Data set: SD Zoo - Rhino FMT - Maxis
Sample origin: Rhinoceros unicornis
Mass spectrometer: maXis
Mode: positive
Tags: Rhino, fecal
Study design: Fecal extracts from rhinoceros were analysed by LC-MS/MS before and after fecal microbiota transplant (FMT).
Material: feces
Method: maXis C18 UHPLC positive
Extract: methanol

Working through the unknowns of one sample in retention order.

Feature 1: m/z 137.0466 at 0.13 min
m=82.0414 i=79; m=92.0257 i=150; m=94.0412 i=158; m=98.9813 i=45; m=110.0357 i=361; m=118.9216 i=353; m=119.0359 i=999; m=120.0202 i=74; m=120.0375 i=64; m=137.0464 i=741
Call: Ion C5H5N4O+, likely [M+H]+ of C5H4N4O; structure open. Estimated probability 0.86.
Peaks:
  137.0464 C5H5N4O+ (precursor)
  119.0359 C5H3N4+
  110.0357 C4H4N3O+
  94.0412 C4H4N3+
  92.0257 C4H2N3+
  82.0414 C3H4N3+

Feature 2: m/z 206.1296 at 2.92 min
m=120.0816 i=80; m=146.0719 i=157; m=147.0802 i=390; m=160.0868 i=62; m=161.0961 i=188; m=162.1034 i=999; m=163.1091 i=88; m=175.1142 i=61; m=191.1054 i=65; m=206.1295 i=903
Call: Tentatively 2-(2-amino-5,6-dimethylbenzimidazol-1-yl)ethanol, Cc1cc2nc(N)n(CCO)c2cc1C (C11H15N3O, [M+H]+). Class: Benzimidazoles. Estimated probability 0.68.
Peaks:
  206.1295 C11H16N3O+ (precursor)
  162.1034 C9H12N3+
  160.0868 C9H10N3+
  147.0802 C10H11O+
  146.0719 C8H8N3+
  120.0816 C8H10N+
Candidates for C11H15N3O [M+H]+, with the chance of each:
  68% 2-(2-amino-5,6-dimethylbenzimidazol-1-yl)ethanol, Cc1cc2nc(N)n(CCO)c2cc1C
  32% other

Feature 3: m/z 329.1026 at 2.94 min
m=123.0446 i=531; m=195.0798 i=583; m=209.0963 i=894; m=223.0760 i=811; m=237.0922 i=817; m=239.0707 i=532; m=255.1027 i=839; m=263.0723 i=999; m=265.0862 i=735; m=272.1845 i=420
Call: Losses from the precursor: CH2O2 + H2O to 265.0862, C2H2O3 to 255.1027. Formula candidates: C18H17O6+, score 0.81; C10H21N2O8S+, score 0.09. Assuming C18H17O6+: peaks explained: 265.0862 C17H13O3+, 263.0723 C17H11O3+, 255.1027 C16H15O3+, 239.0707 C15H11O3+, 237.0922 C16H13O2+, 223.0760 C15H11O2+, 209.0963 C15H13O+, 195.0798 C14H11O+. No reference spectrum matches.

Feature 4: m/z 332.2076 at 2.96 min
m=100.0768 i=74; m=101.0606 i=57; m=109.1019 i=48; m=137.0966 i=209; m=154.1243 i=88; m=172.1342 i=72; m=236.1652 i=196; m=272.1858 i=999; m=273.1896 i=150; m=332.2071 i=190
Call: Ion C16H30NO6+, likely [M+H]+ of C16H29NO6; structure open. Estimated probability 0.78.
Peaks:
  272.1858 C14H26NO4+
  236.1652 C14H22NO2+
  172.1342 C9H18NO2+
  154.1243 C9H16NO+
  137.0966 C9H13O+
  109.1019 C8H13+
  101.0606 C5H9O2+
  100.0768 C5H10NO+

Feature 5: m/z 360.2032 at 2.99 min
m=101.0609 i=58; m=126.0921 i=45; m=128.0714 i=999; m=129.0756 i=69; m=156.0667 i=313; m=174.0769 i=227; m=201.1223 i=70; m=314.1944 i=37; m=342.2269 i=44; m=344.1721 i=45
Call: Ion C17H30NO7+, likely [M+H]+ of C17H29NO7; structure open. Class: Carboxylic acids and derivatives. Estimated probability 0.88.
Peaks:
  344.1721 C16H26NO7+
  174.0769 C7H12NO4+
  156.0667 C7H10NO3+
  128.0714 C6H10NO2+
  126.0921 C7H12NO+
  101.0609 C5H9O2+

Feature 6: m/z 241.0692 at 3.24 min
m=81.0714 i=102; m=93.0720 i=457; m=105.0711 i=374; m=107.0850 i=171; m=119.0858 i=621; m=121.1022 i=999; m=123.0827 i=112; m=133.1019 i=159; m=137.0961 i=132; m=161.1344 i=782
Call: Low-mass fragments fit 123.0827 C8H11O+, 93.0720 C7H9+, 81.0714 C6H9+. Formula: undetermined. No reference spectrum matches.

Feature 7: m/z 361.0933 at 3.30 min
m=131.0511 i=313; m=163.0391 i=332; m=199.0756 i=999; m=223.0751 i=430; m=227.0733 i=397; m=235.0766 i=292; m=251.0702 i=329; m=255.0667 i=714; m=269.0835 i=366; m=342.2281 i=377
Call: Ion formula probably C18H17O8+. Estimated probability 0.88.
Peaks:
  269.0835 C16H13O4+
  255.0667 C15H11O4+
  251.0702 C16H11O3+
  235.0766 C16H11O2+
  227.0733 C14H11O3+
  223.0751 C15H11O2+
  199.0756 C13H11O2+
  163.0391 C9H7O3+
  131.0511 C9H7O+

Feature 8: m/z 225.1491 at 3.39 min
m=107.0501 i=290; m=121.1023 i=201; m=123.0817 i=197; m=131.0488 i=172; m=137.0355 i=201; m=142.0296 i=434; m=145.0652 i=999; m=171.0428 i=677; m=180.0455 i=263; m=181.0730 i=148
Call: Ion formula probably C13H21O3+.

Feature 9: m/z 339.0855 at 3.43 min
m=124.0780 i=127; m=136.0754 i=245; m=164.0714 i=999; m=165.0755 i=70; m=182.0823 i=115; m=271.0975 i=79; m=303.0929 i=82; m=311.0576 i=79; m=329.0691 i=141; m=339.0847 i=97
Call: Ion formula probably C17H16NaO6+. Another ion of the same compound would help confirm this. Much of the strong signal is not assigned to this ion.

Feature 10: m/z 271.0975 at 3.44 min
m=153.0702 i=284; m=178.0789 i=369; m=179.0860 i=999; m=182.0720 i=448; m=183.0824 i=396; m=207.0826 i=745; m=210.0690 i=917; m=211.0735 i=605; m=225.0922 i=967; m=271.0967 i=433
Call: Ion C16H15O4+, likely [M+H]+ of C16H14O4; structure open. Estimated probability 0.88.
Peaks:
  271.0967 C16H15O4+ (precursor)
  225.0922 C15H13O2+
  207.0826 C15H11O+
  183.0824 C13H11O+
  179.0860 C14H11+
  153.0702 C12H9+

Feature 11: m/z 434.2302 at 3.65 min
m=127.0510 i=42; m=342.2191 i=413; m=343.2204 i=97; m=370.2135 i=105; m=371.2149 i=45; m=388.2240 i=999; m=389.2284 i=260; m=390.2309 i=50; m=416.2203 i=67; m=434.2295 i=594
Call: Ion formula probably C22H32N3O6+. This scan alone may not settle the call. Estimated probability 0.59.
Peaks:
  434.2295 C22H32N3O6+ (precursor)
  416.2203 C22H30N3O5+
  388.2240 C21H30N3O4+
  370.2135 C21H28N3O3+
  342.2191 C20H28N3O2+
  127.0510 C5H7N2O2+

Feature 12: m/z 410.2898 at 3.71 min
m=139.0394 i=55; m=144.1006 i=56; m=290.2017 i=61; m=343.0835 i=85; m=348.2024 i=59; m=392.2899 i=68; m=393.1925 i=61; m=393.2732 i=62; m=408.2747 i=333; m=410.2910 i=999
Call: Ion formula probably C23H40NO5+. This scan alone may not settle the call.

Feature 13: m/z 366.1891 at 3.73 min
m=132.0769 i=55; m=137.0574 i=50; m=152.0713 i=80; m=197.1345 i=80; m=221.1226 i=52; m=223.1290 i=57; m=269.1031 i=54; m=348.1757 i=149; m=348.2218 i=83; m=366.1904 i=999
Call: Ion C17H29NNaO6+, likely [M+Na]+ of C17H29NO6; structure open. Another ion of the same compound would help confirm this. Estimated probability 0.89.
Peaks:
  366.1904 C17H29NNaO6+ (precursor)
  348.1757 C17H27NNaO5+
  223.1290 C11H20NaO3+
  197.1345 C15H17+
  152.0713 C8H10NO2+
  137.0574 C6H10NaO2+

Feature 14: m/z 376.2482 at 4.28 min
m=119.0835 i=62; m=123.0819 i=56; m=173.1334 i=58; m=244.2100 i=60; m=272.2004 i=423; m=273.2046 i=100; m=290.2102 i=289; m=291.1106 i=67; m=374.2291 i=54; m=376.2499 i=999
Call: Ion formula probably C22H34NO4+. This scan alone may not settle the call. Estimated probability 0.88.
Peaks:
  376.2499 C22H34NO4+ (precursor)
  290.2102 C18H28NO2+
  272.2004 C18H26NO+
  244.2100 C17H26N+
  173.1334 C13H17+
  123.0819 C8H11O+

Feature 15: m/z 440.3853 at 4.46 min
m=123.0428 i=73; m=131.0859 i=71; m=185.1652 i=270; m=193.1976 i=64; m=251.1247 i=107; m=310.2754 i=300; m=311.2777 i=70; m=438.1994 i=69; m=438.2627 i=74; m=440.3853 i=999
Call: Formula: undetermined. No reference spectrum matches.

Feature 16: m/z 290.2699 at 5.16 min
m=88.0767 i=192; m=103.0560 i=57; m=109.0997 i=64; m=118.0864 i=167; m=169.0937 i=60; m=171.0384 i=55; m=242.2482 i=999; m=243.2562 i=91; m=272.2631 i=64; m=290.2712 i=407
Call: Ion C16H36NO3+, likely [M+H]+ of C16H35NO3; structure open. Class: Organonitrogen compounds. Estimated probability 0.79.
Peaks:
  290.2712 C16H36NO3+ (precursor)
  242.2482 C15H32NO+
  118.0864 C5H12NO2+
  88.0767 C4H10NO+
Candidates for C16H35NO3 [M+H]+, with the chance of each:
  46% N,N-bis(2-hydroxyethyl)dodecan-1-amine oxide, CCCCCCCCCCCC[N+]([O-])(CCO)CCO
  54% other

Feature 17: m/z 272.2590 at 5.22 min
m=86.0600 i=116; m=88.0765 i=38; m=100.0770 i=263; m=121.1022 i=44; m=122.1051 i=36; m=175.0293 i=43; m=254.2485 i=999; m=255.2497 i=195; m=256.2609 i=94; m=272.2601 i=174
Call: Ion C16H34NO2+, likely [M+H]+ of C16H33NO2; structure open. Estimated probability 0.79.
Peaks:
  272.2601 C16H34NO2+ (precursor)
  254.2485 C16H32NO+
  121.1022 C9H13+
  100.0770 C5H10NO+
  86.0600 C4H8NO+
Candidates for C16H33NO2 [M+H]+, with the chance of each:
  11% CCCCCCCCCCCCN1CCOC(O)C1 (in silico)
  89% other

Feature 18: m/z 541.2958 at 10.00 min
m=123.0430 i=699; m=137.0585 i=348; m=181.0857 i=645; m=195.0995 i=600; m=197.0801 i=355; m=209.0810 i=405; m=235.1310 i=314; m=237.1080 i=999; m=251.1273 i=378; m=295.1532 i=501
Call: Formula candidates: C27H45N2O7S+, score 0.15. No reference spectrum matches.

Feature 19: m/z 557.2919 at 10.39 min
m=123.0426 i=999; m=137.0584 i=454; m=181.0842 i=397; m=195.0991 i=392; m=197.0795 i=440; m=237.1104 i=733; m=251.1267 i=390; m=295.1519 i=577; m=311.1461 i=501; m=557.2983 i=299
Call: Formula candidates: C26H46NaO11+, score 0.08. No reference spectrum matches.
